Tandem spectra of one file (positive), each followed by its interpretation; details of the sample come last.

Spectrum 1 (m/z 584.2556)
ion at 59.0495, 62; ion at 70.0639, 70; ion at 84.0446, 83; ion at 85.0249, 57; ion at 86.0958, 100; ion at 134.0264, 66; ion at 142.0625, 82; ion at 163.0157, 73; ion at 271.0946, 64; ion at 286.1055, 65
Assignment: By mass alone: 86.0958 C5H12N+, 84.0446 C4H6NO+, 70.0639 C4H8N+, 59.0495 C3H7O+. Often a marker: 86.0958 (leucine or isoleucine immonium), 84.0446 (glutamate or glutamine fragment), 70.0639 (proline immonium); isomers are possible. Formula: undetermined. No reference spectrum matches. It comes off at 99 s.

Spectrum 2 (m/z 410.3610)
ion at 55.0173, 8 "C3H3O+"; ion at 55.0535, 15 "C4H7+"; ion at 56.0545, 6; ion at 57.0690, 24 "C4H9+"; ion at 58.0708, 6; ion at 70.0654, 100 "C4H8N+"; ion at 71.0678, 9; ion at 71.0818, 6; ion at 84.0801, 20 "C5H10N+"; ion at 170.0895, 5
Assignment: Ion C25H48NO3+, likely [M+H]+ of C25H47NO3; structure open. Class: Carboxylic acids and derivatives. (p = 0.84). It comes off at 161 s.

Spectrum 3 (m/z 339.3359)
ion at 55.0176, 6 "C3H3O+"; ion at 55.0538, 100 "C4H7+"; ion at 57.0679, 13; ion at 58.0641, 56 "C3H8N+"; ion at 59.0662, 4; ion at 67.0535, 7 "C5H7+"; ion at 69.0689, 32 "C5H9+"; ion at 82.0702, 5; ion at 86.0957, 18 "C5H12N+"
Assignment: Ion formula probably C21H43N2O+. (p = 0.71). It comes off at 151 s.

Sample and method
Source: Antarctic bacteria
MS platform: Agilent QTOF
Preparation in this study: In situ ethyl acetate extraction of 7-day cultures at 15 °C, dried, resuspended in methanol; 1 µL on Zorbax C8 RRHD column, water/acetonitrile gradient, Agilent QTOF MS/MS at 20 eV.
Medium: IMA
Treatment: lipopolysaccharide (LPS)
Project: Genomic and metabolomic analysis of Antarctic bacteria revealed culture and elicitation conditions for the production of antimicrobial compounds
Tags: Metabolome, Antarctic, Bacteria
Repository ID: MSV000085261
